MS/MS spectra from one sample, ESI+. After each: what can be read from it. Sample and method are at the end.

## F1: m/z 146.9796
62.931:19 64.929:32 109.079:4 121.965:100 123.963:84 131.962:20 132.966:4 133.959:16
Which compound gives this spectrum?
Likely inorganic or metal-containing ion. RT = 787 s

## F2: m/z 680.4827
439.199:17 495.267:94[C30H40O4P+] 496.269:23 551.330:100[C34H48O4P+] 552.334:33 553.350:4 607.394:76[C38H56O4P+ (loss of C4H11N)] 608.395:36 609.399:10 663.455:61[C42H64O4P+ (loss of NH3)] 664.459:30 665.456:7 677.399:5 677.490:5
What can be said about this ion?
Likely Tris(2,4-di-tert-butylphenyl)phosphate, CC(C)(C)c1ccc(OP(=O)(Oc2ccc(C(C)(C)C)cc2C(C)(C)C)Oc2ccc(C(C)(C)C)cc2C(C)(C)C)c(C(C)(C)C)c1 (C42H63O4P, [M+NH4]+). RT = 710 s.
Candidates for C42H63O4P [M+NH4]+, with the chance of each: Tris(2,4-di-tert-butylphenyl)phosphate, CC(C)(C)c1ccc(OP(=O)(Oc2ccc(C(C)(C)C)cc2C(C)(C)C)Oc2ccc(C(C)(C)C)cc2C(C)(C)C)c(C(C)(C)C)c1 0.80; other 0.20

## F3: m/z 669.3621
199.021:7[C6H8NaO6+] 217.032:7 453.337:19 454.341:14 455.344:14 471.348:5 475.317:4 493.330:39 494.330:20 511.342:68 512.344:28 622.030:54 623.030:8 669.363:100[precursor]
What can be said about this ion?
Tentatively CC1(C(=O)O)CCC2(C)CCC3(C)C(=CC(=O)C4C5(C)CCC(OC6OC(C(=O)O)C(O)C(O)C6O)C(C)(C)C5CCC43C)C2C1 or a related isomer (C36H54O10, [M+Na]+). This ion alone may not settle the call. RT = 373 s

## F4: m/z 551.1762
137.023:11[C7H5O3+] 147.043:7[C9H7O2+] 239.070:2 257.080:100[C15H13O4+] 258.083:17 259.085:2
Annotation?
Likely Isoliquiritin apioside, O=C(C=Cc1ccc(OC2OC(CO)C(O)C(O)C2OC2OCC(O)(CO)C2O)cc1)c1ccc(O)cc1O or a close isomer (C26H30O13, [M+H]+). Class: Flavonoids. RT = 256 s.
Candidates for C26H30O13 [M+H]+, with the chance of each: Neoliquiritin 2''-apioside, O=C1CC(c2ccc(O)cc2)Oc2cc(OC3OC(CO)C(O)C(O)C3OC3OCC(O)(CO)C3O)ccc21 0.26; Liquiritin apioside, O=C1CC(c2ccc(OC3OC(CO)C(O)C(O)C3OC3OCC(O)(CO)C3O)cc2)Oc2cc(O)ccc21 0.16; Isoliquiritin apioside, O=C(C=Cc1ccc(OC2OC(CO)C(O)C(O)C2OC2OCC(O)(CO)C2O)cc1)c1ccc(O)cc1O 0.09; Liguiritigenin-7-O-apiosyl-4'-O-glucoside, O=C1CC(c2ccc(OC3OC(CO)C(O)C(O)C3O)cc2)Oc2cc(OC3OCC(O)(CO)C3O)ccc21 0.05; other 0.44

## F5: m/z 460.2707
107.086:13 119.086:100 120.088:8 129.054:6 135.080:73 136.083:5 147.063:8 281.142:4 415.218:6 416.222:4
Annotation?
Small ions: 119.086 C9H11+, 107.086 C8H11+. Formula: undetermined. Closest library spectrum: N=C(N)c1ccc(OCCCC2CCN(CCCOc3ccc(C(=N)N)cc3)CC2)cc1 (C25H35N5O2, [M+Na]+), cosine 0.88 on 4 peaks; too weak to name it. RT = 379 s

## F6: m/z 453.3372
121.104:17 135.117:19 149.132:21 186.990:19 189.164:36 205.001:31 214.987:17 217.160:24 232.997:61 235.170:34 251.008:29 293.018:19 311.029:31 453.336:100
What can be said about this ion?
Likely formula C30H44O3 ([M+H]+, ion C30H45O3+). Some main peaks are unassigned, so the spectrum may be mixed. RT = 338 s

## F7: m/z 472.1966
310.143:100[C19H20NO3+] 311.148:23 312.148:3 472.196:41[precursor]
Identity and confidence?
Best ion formula, uncertain: C25H30NO8+. RT = 195 s

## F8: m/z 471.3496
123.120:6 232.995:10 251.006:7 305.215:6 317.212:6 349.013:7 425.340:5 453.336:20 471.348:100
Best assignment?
Likely formula C30H46O4 ([M+H]+, ion C30H47O4+). RT = 330 s

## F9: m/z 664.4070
217.161:3 357.239:3 407.327:2 437.344:2 453.258:2 453.336:100[C30H45O3+] 454.340:30 455.341:8 471.347:4[C30H47O4+] 493.328:3 511.338:7[C32H47O5+] 622.031:33 647.383:10[C36H55O10+ (loss of NH3)] 648.385:2
Best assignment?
Tentatively CC1(C(=O)O)CCC2(C)CCC3(C)C(=CC(=O)C4C5(C)CCC(OC6OC(C(=O)O)C(O)C(O)C6O)C(C)(C)C5CCC43C)C2C1 or a related isomer (C36H54O10, [M+NH4]+). RT = 373 s.
Candidates for C36H54O10 [M+NH4]+, with the chance of each: CC1(C(=O)O)CCC2(C)CCC3(C)C(=CC(=O)C4C5(C)CCC(OC6OC(C(=O)O)C(O)C(O)C6O)C(C)(C)C5CCC43C)C2C1 0.61; CC1(C(=O)O)CCC2(C)CCC3(C)C(=CC(=O)C4C5(C)CCC(OC(=O)C(O)C(O)C(O)C(O)C=O)C(C)(C)C5CCC43C)C2C1 0.10; other 0.29

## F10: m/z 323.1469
137.022:5 209.153:6[C13H21O2+] 251.125:10 267.066:8 323.146:100[precursor]
Which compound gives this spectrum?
Likely formula C15H24O6 ([M+Na]+, ion C15H24NaO6+). A better scan would help confirm this. RT = 358 s.
Candidates for C15H24O6 [M+Na]+, with the chance of each: 2-[2-(2-prop-2-enoyloxypropoxy)propoxy]propyl prop-2-enoate, C=CC(=O)OCC(C)OCC(C)OCC(C)OC(=O)C=C 0.10; C=CC(=O)OC(C)COCC(C)OCC(C)OC(=O)C=C 0.03; other 0.87

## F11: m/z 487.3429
107.085:5[C8H11+] 133.100:9 173.133:9[C13H17+] 175.148:17[C13H19+] 187.146:12[C14H19+] 189.163:6[C14H21+] 215.143:6[C15H19O+] 217.156:5 233.154:18[C15H21O2+] 235.167:10 317.215:12 431.218:12 469.329:11[C30H45O4+ (loss of H2O)] 487.343:100[precursor]
Annotation?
Likely formula C30H46O5 ([M+H]+, ion C30H47O5+). A better scan would help confirm this. RT = 386 s.
Candidates for C30H46O5 [M+H]+, with the chance of each: CC1(C(=O)O)CCC2(C)CCC3(C)C(=CC(=O)C4C5(C)CC(O)C(O)C(C)(C)C5CCC43C)C2C1 0.23; CC1(C(=O)O)CCC2(C)CCC3(C)C(=CC(=O)C4C5(C)CCC(O)(O)C(C)(C)C5CCC43C)C2C1 0.14; 24-Hydroxyglycyrrhetic acid, CC1(C(=O)O)CCC2(C)CCC3(C)C(=CC(=O)C4C5(C)CCC(O)C(C)(CO)C5CCC43C)C2C1 0.11; CC1(C(=O)O)CCC2(C)CCC3(C)C(=CC(=O)C4C5(C)CCC(O)C(C)(C)C5C(O)CC43C)C2C1 0.06; CC1(C(=O)O)CCC2(C)CCC3(C)C(=CC(=O)C4C5(C)C(O)CC(O)C(C)(C)C5CCC43C)C2C1 0.06; other 0.40

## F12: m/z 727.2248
97.028:17[C5H5O2+] 137.023:12[C7H5O3+] 145.029:8[C9H5O2+] 167.035:32[C8H7O4+] 177.053:100 178.058:16 245.080:29[C14H13O4+] 255.065:9[C15H11O4+] 257.082:48[C15H13O4+] 258.086:13 273.075:13[C15H13O5+] 291.085:42[C15H15O6+] 309.100:9 423.100:7[C12H23O16+]
What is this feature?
Likely formula C36H38O16 ([M+H]+, ion C36H39O16+). RT = 264 s.
Candidates for C36H38O16 [M+H]+, with the chance of each: Licorice glycoside A, COc1cc(C=CC(=O)OCC2(O)COC(OC3C(Oc4ccc(C=CC(=O)c5ccc(O)cc5O)cc4)OC(CO)C(O)C3O)C2O)ccc1O 0.27; Licorice glycoside C1, COc1cc(C=CC(=O)OCC2(O)COC(OC3C(Oc4ccc(C5CC(=O)c6ccc(O)cc6O5)cc4)OC(CO)C(O)C3O)C2O)ccc1O 0.26; other 0.47

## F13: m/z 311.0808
92.050:20[C6H6N+ (piece *c1ccc(N)cc1)] 108.045:35[C6H6NO+] 127.050:4 141.053:4 154.061:11[C6H8N3O2+ (piece *Nc1cc(OC)nc(OC)n1)] 155.068:8 156.011:39[C6H6NO2S+ (piece *S(=O)(=O)c1ccc(N)cc1)] 156.077:100[C6H10N3O2+ (piece *Nc1cc(OC)nc(OC)n1)] 157.079:7 173.058:7 218.023:8[C6H8N3O4S+ (piece *S(=O)(=O)Nc1cc(OC)nc(OC)n1)] 230.079:4 245.103:11[C12H13N4O2+ (loss of H2O2S)] 311.081:17[precursor]
What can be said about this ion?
Likely Sulfadimethoxine, COc1cc(NS(=O)(=O)c2ccc(N)cc2)nc(OC)n1 (C12H14N4O4S, [M+H]+). RT = 262 s.
Candidates for C12H14N4O4S [M+H]+, with the chance of each: Sulfadimethoxine, COc1cc(NS(=O)(=O)c2ccc(N)cc2)nc(OC)n1 0.79; sulphamoprine, COc1cc(OC)nc(NS(=O)(=O)c2ccc(N)cc2)n1 0.09; Sulfadoxine, COc1ncnc(NS(=O)(=O)c2ccc(N)cc2)c1OC 0.05; other 0.07

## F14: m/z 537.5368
281.294:16[C18H37N2+] 282.279:100[C18H36NO+] 283.283:17 299.307:20[C18H39N2O+] 300.311:2 310.308:4 537.540:4[precursor]
Which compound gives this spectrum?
Tentatively N-[2-(hexadecanoylamino)ethyl]hexadecanamide, CCCCCCCCCCCCCCCC(=O)NCCNC(=O)CCCCCCCCCCCCCCC or a related isomer (C34H68N2O2, [M+H]+). Class: Fatty Acyls. RT = 719 s.
Candidates for C34H68N2O2 [M+H]+, with the chance of each: N-[2-(hexadecanoylamino)ethyl]hexadecanamide, CCCCCCCCCCCCCCCC(=O)NCCNC(=O)CCCCCCCCCCCCCCC 0.68; other 0.32

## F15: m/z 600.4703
87.046:5 89.060:45[C4H9O2+] 90.065:5 115.040:5[C5H7O3+] 133.086:100[C6H13O3+] 177.113:39[C8H17O4+] 221.139:7[C10H21O5+] 371.229:7[C16H35O9+] 415.255:41[C18H39O10+] 416.264:11 456.341:25 457.352:12 597.390:7 600.472:7[precursor]
Identity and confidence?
Likely Polidocanol, CCCCCCCCCCCCOCCOCCOCCOCCOCCOCCOCCOCCOCCO or a close isomer (C30H62O10, [M+NH4]+). RT = 465 s.
Candidates for C30H62O10 [M+NH4]+, with the chance of each: Polidocanol, CCCCCCCCCCCCOCCOCCOCCOCCOCCOCCOCCOCCOCCO 0.71; other 0.29

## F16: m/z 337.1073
123.043:4[C7H7O2+] 137.024:5[C7H5O3+] 173.097:7[C12H13O+] 229.085:8[C14H13O3+] 239.106:5[C16H15O2+ (loss of C4H2O3)] 267.100:7[C17H15O3+ (loss of C3H2O2)] 281.082:4[C17H13O4+ (loss of C3H4O)] 281.117:20[C18H17O3+ (loss of C2O2)] 283.064:7 309.115:10 319.098:8[C20H15O4+ (loss of H2O)] 321.116:4 322.079:5 337.108:100[precursor]
Identity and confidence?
Likely formula C20H16O5 ([M+H]+, ion C20H17O5+). RT = 359 s

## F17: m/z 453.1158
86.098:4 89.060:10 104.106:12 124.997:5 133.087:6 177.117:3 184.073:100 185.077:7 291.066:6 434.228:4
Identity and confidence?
Small ions: 104.106 C5H14NO+, 89.060 C4H9O2+. Ranked ion formulas (unconfirmed): C19H21N2O11+ (score 0.09, explains 88%). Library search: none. RT = 259 s

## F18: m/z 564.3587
89.060:36[C4H9O2+] 131.069:6[C6H11O3+] 133.085:100[C6H13O3+] 177.112:33[C8H17O4+] 221.136:6 257.078:7 271.058:20 272.063:8 273.075:25 405.100:8 406.097:5 423.108:8 547.339:17 562.174:6
Best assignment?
Tentatively dodecaethylene glycol, OCCOCCOCCOCCOCCOCCOCCOCCOCCOCCOCCOCCO (C24H50O13, [M+NH4]+). RT = 229 s.
Candidates for C24H50O13 [M+NH4]+, with the chance of each: dodecaethylene glycol, OCCOCCOCCOCCOCCOCCOCCOCCOCCOCCOCCOCCO 0.70; OCCOCCOCCOCCOCCOCCCCOCCOCCOCCOCCOCCOO 0.04; other 0.26

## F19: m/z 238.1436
94.064:3 109.065:9[C7H9O+] 109.101:3 119.085:5[C9H11+] 121.088:3 136.112:20[C9H14N+] 137.095:5[C9H13O+] 148.075:16[C9H10NO+ (loss of C4H10O2)] 149.081:4 150.126:4[C10H16N+ (loss of C3H4O3)] 162.088:3 178.123:100[C11H16NO+ (loss of C2H4O2)] 179.126:10 238.143:13[precursor]
Identity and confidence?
Likely formula C13H19NO3 ([M+H]+, ion C13H20NO3+). RT = 325 s

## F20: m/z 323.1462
137.023:21[C7H5O3+] 149.014:6 199.075:9[C13H11O2+] 223.079:7 241.090:8 267.062:10 323.147:100[precursor]
What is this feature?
Best ion formula, uncertain: C15H24NaO6+. A better scan would help confirm this. RT = 356 s

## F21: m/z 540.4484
89.062:35 133.086:100 177.114:45 178.114:9 283.175:12[C12H27O7+] 327.201:73[C14H31O8+] 328.201:16
What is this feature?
Tentatively CCCCCCCCCCCCCCOCCOCCOCCOCCOCCOCCOCCO or a related isomer (C28H58O8, [M+NH4]+). Class: Organooxygen compounds. RT = 511 s.
Candidates for C28H58O8 [M+NH4]+, with the chance of each: CCCCCCCCCCCCCCOCCOCCOCCOCCOCCOCCOCCO 0.58; other 0.42

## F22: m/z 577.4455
85.104:2 155.143:11[C10H19O+] 383.315:36 384.314:10 385.324:4 405.296:23[C23H42NaO4+] 406.295:6 411.348:2 577.446:100[precursor]
What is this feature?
Best ion formula, uncertain: C33H62NaO6+. RT = 701 s

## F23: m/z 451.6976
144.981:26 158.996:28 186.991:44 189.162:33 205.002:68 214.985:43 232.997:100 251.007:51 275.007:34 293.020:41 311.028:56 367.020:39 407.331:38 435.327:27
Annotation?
Formula: undetermined. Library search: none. RT = 327 s

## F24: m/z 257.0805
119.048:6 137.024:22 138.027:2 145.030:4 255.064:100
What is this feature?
Best ion formula, uncertain: C15H13O4+. RT = 261 s

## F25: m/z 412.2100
86.096:4 104.107:20[C5H14NO+] 124.999:9[C2H6O4P+] 184.072:100[C5H15NO4P+] 185.076:6 229.142:7[C12H21O4+] 258.109:3 394.199:3 412.209:14[precursor]
What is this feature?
A weak lead: LPC 9:1;O, C17H34NO8P, [M+H]+. RT = 210 s

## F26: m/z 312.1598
103.052:4 112.077:10[C6H10NO+ (piece *C(=O)N1CCCCC1)] 131.050:19[C9H7O+] 138.093:7[C8H12NO+ (piece *C=CC(=O)N1CCCCC1)] 141.070:77[C11H9+] 142.072:8 161.058:5[C10H9O2+] 169.065:100[C12H9O+] 170.068:12 197.058:17[C13H9O2+] 199.074:16[C13H11O2+ (piece *C=CC=CC=Cc1ccc2c(c1)OCO2)] 227.070:38[C14H11O3+ (piece *C(=O)C=CC=CC=Cc1ccc2c(c1)OCO2)] 228.076:5 312.161:5[precursor]
What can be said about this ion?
Likely Piperettine, O=C(C=CC=CC=Cc1ccc2c(c1)OCO2)N1CCCCC1 (C19H21NO3, [M+H]+). RT = 395 s.
Candidates for C19H21NO3 [M+H]+, with the chance of each: Piperettine, O=C(C=CC=CC=Cc1ccc2c(c1)OCO2)N1CCCCC1 0.71; other 0.29

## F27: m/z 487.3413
121.100:6[C9H13+] 175.148:9[C13H19+] 187.150:3 189.164:6[C14H21+] 199.152:3 205.160:3[C14H21O+] 235.168:5[C15H23O2+] 251.164:5[C15H23O3+] 285.240:4[C17H33O3+] 317.212:12[C20H29O3+] 431.218:14 451.321:4[C30H43O3+ (loss of 2 H2O)] 469.343:3 487.343:100[precursor]
Identity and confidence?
Likely formula C30H46O5 ([M+H]+, ion C30H47O5+). RT = 385 s.
Candidates for C30H46O5 [M+H]+, with the chance of each: CC1(C(=O)O)CCC2(C)CCC3(C)C(=CC(=O)C4C5(C)CC(O)C(O)C(C)(C)C5CCC43C)C2C1 0.25; CC1(C(=O)O)CCC2(C)CCC3(C)C(=CC(=O)C4C5(C)CCC(O)(O)C(C)(C)C5CCC43C)C2C1 0.16; 24-Hydroxyglycyrrhetic acid, CC1(C(=O)O)CCC2(C)CCC3(C)C(=CC(=O)C4C5(C)CCC(O)C(C)(CO)C5CCC43C)C2C1 0.12; CC1(C(=O)O)CCC2(C)CCC3(C)C(=CC(=O)C4C5(C)CCC(O)C(C)(C)C5C(O)CC43C)C2C1 0.07; CC1(C(=O)O)CCC2(C)CCC3(C)C(=CC(=O)C4C5(C)C(O)CC(O)C(C)(C)C5CCC43C)C2C1 0.07; other 0.33

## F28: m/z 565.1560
295.060:27[C17H11O5+] 325.071:50[C18H13O6+] 337.070:42[C19H13O6+] 349.070:38 355.081:26[C19H15O7+] 379.081:91 380.084:24 391.081:64 409.093:100 410.095:26 427.102:66[C22H19O9+] 481.114:25[C25H21O10+ (loss of CH8O4)] 511.123:46[C26H23O11+ (loss of 3 H2O)] 529.135:31[C26H25O12+ (loss of 2 H2O)]
What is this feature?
The ion is C26H29O14+. RT = 212 s

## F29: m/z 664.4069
217.159:3 235.168:2 357.245:2 435.334:4 453.338:100[C30H45O3+] 454.340:33 455.340:4 471.348:4 493.331:15 622.031:29 623.025:2 647.383:7[C36H55O10+ (loss of NH3)] 648.378:4
What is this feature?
Tentatively CC1(C(=O)O)CCC2(C)CCC3(C)C(=CC(=O)C4C5(C)CCC(OC6OC(C(=O)O)C(O)C(O)C6O)C(C)(C)C5CCC43C)C2C1 or a related isomer (C36H54O10, [M+NH4]+). RT = 382 s.
Candidates for C36H54O10 [M+NH4]+, with the chance of each: CC1(C(=O)O)CCC2(C)CCC3(C)C(=CC(=O)C4C5(C)CCC(OC6OC(C(=O)O)C(O)C(O)C6O)C(C)(C)C5CCC43C)C2C1 0.61; CC1(C(=O)O)CCC2(C)CCC3(C)C(=CC(=O)C4C5(C)CCC(OC(=O)C(O)C(O)C(O)C(O)C=O)C(C)(C)C5CCC43C)C2C1 0.10; other 0.29

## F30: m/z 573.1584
137.024:5[C7H5O3+] 237.035:5 257.079:21 258.085:9 279.065:7[C17H11O4+] 295.060:7 303.041:5 317.085:29 318.087:6 325.069:11 409.093:6[C13H22NaO13+] 423.110:5 453.104:6 573.158:100[precursor]
Which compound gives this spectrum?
Best ion formula, uncertain: C26H30NaO13+. RT = 222 s

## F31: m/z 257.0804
81.036:3 91.052:2 109.030:4 119.049:18[C8H7O+] 127.040:2 137.023:100[C7H5O3+] 138.027:7 147.044:30[C9H7O2+] 148.048:2 163.038:4[C9H7O3+ (loss of C6H6O)] 197.061:2 211.074:4[C14H11O2+ (loss of CH2O2)] 239.071:3 257.081:9[precursor]
Best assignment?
Likely isoliquiritigenin, O=C(C=Cc1ccc(O)cc1)c1ccc(O)cc1O or a close isomer (C15H12O4, [M+H]+). RT = 315 s.
Candidates for C15H12O4 [M+H]+, with the chance of each: isoliquiritigenin, O=C(C=Cc1ccc(O)cc1)c1ccc(O)cc1O 0.21; Liquiritigenin, O=C1CC(c2ccc(O)cc2)Oc2cc(O)ccc21 0.12; other 0.67

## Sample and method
Source given for the study: food metagenome
Mass spectrometer: maXis
Preparation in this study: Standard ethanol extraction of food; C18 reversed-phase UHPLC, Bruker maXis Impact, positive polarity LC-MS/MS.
This injection: method: C18 RP-UHPLC, maXis Impact, positive LC-MS/MS; extract: ethanol; material: Almonds_NFS
Project: GFOP - Food - Plate13 complex
Repository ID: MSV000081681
